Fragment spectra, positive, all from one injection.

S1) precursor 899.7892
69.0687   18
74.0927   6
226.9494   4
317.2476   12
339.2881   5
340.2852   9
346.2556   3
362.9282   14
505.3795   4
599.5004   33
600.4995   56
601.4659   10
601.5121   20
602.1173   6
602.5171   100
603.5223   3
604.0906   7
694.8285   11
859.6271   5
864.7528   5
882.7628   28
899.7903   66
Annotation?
Precursor loses NH3 to 882.7628. By mass alone: 69.0687 C5H9+. Formula: undetermined. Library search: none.

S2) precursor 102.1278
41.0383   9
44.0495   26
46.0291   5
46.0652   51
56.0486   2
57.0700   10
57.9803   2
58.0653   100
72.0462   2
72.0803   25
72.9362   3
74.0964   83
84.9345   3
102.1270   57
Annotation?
[M+H]+ of C6H15N, probably Triethylamine, CCN(CC)CC. Likely class: Organonitrogen compounds. (p = 0.80).
Assigned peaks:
  102.1270 C6H16N+ precursor
  74.0964 C4H12N+ (C2H4 lost)
  72.0803 C4H10N+ (C2H6 lost)
  58.0653 C3H8N+ (C3H8 lost)
  57.0700 C4H9+ (C2H7N lost)
  46.0652 C2H8N+ (C4H8 lost)
  44.0495 C2H6N+ (C4H10 lost)
  41.0383 C3H5+ (C3H11N lost)
Chance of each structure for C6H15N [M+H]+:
  0.80 Triethylamine, CCN(CC)CC
  0.20 none of these

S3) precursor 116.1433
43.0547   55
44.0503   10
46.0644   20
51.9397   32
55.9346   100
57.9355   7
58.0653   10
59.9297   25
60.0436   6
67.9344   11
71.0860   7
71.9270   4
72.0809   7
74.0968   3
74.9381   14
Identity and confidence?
Likely formula C7H17N ([M+H]+, ion C7H18N+). Much of the strong signal is not assigned to this ion.

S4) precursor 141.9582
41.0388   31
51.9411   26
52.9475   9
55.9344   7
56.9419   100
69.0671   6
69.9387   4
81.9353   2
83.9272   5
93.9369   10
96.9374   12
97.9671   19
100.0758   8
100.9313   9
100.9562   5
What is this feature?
Likely inorganic or metal-containing ion. (p = 0.80).

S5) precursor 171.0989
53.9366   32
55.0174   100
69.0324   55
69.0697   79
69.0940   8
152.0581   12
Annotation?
Formula: undetermined. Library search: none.

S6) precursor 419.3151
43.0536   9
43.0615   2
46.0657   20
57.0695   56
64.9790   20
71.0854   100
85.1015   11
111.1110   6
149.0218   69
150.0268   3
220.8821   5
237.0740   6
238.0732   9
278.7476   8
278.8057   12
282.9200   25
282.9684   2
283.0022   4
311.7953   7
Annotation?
[M+H]+ of C26H42O4; a weak lead is Diisononyl phthalate, CC(C)CCCCCCOC(=O)c1ccccc1C(=O)OCCCCCCC(C)C or something close to it. Likely class: Benzene and substituted derivatives. A better scan would help confirm this. (p = 0.54).
Assigned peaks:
  85.1015 C6H13+
  71.0854 C5H11+
  57.0695 C4H9+
  43.0536 C3H7+
Chance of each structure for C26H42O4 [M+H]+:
  0.54 Diisononyl phthalate, CC(C)CCCCCCOC(=O)c1ccccc1C(=O)OCCCCCCC(C)C
  0.05 Bis(3,5,5-trimethylhexyl) phthalate, CC(CCOC(=O)c1ccccc1C(=O)OCCC(C)CC(C)(C)C)CC(C)(C)C
  0.03 bis(2,4-dimethylheptyl) benzene-1,2-dicarboxylate, CCCC(C)CC(C)COC(=O)c1ccccc1C(=O)OCC(C)CC(C)CCC
  0.38 none of these

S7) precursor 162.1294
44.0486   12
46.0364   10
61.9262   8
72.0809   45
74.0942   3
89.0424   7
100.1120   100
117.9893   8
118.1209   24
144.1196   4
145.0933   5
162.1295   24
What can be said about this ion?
By mass alone: 100.1120 C6H14N+, 72.0809 C4H10N+, 44.0486 C2H6N+. Formula: undetermined. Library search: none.

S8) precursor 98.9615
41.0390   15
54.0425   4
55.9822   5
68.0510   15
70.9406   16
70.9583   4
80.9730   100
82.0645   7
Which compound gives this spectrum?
Likely inorganic or metal-containing ion. (p = 0.80).

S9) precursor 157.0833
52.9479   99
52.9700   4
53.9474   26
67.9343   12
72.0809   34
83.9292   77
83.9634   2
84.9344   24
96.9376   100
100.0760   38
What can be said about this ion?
Likely inorganic or metal-containing ion. (p = 0.80).

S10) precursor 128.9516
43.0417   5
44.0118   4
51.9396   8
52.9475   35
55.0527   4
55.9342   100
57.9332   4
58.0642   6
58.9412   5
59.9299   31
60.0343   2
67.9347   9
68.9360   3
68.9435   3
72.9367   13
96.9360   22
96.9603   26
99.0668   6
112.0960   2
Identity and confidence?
Likely inorganic or metal-containing ion. (p = 0.80).

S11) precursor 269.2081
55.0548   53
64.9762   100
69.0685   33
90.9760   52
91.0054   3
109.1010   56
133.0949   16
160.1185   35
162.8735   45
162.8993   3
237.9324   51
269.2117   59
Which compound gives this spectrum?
By mass alone: 55.0548 C4H7+. Formula: undetermined. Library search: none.

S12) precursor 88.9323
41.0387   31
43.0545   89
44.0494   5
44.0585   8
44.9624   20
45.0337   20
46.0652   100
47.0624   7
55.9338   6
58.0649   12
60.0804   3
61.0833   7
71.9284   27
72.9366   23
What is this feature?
Likely iron adduct ion: FeHO2+. (p = 0.97).

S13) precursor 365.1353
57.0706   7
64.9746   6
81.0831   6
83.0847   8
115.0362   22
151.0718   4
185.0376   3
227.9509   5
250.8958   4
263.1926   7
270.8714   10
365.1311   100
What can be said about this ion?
By mass alone: 83.0847 C6H11+, 57.0706 C4H9+. Formula: undetermined. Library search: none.

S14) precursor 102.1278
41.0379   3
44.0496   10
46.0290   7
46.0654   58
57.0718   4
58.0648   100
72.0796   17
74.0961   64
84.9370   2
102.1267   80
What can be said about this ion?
[M+H]+ of C6H15N, probably Triethylamine, CCN(CC)CC. Likely class: Organonitrogen compounds. (p = 0.80).
Assigned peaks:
  102.1267 C6H16N+ precursor
  74.0961 C4H12N+ (C2H4 lost)
  72.0796 C4H10N+ (C2H6 lost)
  58.0648 C3H8N+ (C3H8 lost)
  46.0654 C2H8N+ (C4H8 lost)
  44.0496 C2H6N+ (C4H10 lost)
Chance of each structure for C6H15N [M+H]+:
  0.80 Triethylamine, CCN(CC)CC
  0.20 none of these

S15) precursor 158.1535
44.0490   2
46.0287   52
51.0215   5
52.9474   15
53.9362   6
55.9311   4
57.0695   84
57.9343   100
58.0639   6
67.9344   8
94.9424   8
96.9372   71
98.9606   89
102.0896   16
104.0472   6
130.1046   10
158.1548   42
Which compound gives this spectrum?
Tentative composition C9H20NO+. The call may need more than this one scan. Much of the strong signal is not assigned to this ion.

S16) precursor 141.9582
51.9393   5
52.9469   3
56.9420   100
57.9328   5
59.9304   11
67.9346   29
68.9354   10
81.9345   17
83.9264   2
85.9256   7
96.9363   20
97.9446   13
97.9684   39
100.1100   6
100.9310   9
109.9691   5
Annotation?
Likely inorganic or metal-containing ion. (p = 0.80).

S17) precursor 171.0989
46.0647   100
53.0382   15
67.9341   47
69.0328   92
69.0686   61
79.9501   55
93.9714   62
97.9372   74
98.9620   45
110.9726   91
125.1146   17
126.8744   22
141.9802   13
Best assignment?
By mass alone: 46.0647 C2H8N+. Formula: undetermined. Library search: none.

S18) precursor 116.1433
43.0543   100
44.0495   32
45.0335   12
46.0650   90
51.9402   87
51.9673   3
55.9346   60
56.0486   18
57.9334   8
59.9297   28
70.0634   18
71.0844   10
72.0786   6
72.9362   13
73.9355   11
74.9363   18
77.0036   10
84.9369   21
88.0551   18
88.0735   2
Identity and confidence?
Likely formula C7H17N ([M+H]+, ion C7H18N+). Much of the strong signal is not assigned to this ion.

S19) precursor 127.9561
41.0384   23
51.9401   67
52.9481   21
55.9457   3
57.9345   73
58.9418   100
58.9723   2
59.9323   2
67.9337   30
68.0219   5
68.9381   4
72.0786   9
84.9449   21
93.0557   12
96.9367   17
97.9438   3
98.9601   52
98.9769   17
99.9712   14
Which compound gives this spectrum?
Likely inorganic or metal-containing ion. (p = 0.80).

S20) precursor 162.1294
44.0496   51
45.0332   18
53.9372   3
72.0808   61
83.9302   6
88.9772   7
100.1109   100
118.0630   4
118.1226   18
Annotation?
By mass alone: 100.1109 C6H14N+, 72.0808 C4H10N+, 44.0496 C2H6N+. Formula: undetermined. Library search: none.

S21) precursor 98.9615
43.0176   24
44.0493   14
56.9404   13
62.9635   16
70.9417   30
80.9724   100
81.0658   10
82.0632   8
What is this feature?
Likely inorganic or metal-containing ion. (p = 0.80).

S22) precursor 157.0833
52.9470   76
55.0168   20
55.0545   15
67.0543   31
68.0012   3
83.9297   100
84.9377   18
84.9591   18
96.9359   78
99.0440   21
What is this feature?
Likely inorganic or metal-containing ion. (p = 0.80).

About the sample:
Source: Homo sapiens
MS platform: 6545 Q-TOF LC/MS
Title: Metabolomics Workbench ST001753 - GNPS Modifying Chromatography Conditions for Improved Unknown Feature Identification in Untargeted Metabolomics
Tags: GNPS
MassIVE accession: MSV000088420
